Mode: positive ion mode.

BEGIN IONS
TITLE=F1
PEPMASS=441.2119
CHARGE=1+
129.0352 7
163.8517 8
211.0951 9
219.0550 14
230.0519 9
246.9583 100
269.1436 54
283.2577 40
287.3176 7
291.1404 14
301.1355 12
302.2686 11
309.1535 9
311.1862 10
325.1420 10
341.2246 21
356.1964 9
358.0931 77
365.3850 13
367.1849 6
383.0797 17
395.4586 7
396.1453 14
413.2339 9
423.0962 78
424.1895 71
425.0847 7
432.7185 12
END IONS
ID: Best ion formula, uncertain: C23H29N4O5+. A better scan would help confirm this. Some main peaks are unassigned, so the spectrum may be mixed. RT = 4.9 min

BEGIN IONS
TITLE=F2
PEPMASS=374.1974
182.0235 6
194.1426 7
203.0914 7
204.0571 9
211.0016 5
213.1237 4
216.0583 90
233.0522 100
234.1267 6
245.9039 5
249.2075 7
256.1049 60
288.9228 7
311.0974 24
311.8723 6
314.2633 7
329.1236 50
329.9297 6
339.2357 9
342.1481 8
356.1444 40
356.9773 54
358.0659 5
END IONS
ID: Best ion formula, uncertain: C21H29ClN3O+. A better scan would help confirm this. Some main peaks are unassigned, so the spectrum may be mixed. RT = 4.9 min

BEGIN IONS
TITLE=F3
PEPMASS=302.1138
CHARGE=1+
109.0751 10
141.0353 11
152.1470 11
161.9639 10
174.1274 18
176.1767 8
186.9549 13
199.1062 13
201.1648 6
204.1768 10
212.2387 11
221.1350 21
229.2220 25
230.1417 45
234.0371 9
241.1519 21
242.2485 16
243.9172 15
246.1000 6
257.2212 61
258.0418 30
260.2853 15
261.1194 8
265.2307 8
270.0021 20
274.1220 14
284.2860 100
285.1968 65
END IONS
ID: Low-mass fragments fit 174.1274 C12H16N+, 109.0751 C6H9N2+. RT = 4.9 min

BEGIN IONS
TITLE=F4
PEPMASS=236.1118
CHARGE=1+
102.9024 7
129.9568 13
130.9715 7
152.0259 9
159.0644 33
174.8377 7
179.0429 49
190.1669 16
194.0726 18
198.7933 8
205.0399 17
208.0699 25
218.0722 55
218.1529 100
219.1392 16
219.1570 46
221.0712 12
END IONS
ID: Best ion formula, uncertain: C9H18NO6+. A better scan would help confirm this. RT = 5.0 min

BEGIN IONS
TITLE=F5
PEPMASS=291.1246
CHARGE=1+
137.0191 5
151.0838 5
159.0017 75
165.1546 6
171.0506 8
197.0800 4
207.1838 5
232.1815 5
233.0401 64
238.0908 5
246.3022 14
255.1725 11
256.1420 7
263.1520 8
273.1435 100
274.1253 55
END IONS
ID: Best ion formula, uncertain: C16H20ClN2O+. Another ion of the same compound would help confirm this. Some main peaks are unassigned, so the spectrum may be mixed. RT = 5.1 min

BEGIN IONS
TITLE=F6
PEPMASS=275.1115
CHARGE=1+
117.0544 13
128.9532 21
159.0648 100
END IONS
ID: Best ion formula, uncertain: C12H19O7+. A better scan would help confirm this. Confidence 0.64. RT = 5.1 min.
Annotated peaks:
117.0544 C5H9O3+
159.0648 C7H11O4+
Structure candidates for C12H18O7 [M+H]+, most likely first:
2,3-diacetyloxypropyl 4-oxopentanoate, CC(=O)CCC(=O)OCC(COC(C)=O)OC(C)=O (13%)
CC(=O)CCC(=O)OC(COC(C)=O)COC(C)=O (in silico) (5%)
other (82%)

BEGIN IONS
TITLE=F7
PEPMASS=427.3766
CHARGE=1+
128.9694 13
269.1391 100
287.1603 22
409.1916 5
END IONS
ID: The ion is C26H51O4+. A better scan would help confirm this. Some main peaks are unassigned, so the spectrum may be mixed. RT = 5.2 min

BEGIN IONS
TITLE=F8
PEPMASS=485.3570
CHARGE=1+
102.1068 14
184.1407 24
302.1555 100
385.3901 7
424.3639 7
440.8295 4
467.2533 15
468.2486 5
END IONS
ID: The ion is C26H49N2O6+. A better scan would help confirm this. Some main peaks are unassigned, so the spectrum may be mixed. RT = 5.3 min

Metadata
Source: Mus musculus
Mass spectrometer: LTQ Orbitrap Velos
Run details: method: LC-MS/MS lipidomics, positive mode, C18 150 mm; extract: MPLEx chloroform/methanol, lipid phase; treatment: mock (PBS); time: 1 days; strain: C57BL/6J; material: brain cortex
Dataset: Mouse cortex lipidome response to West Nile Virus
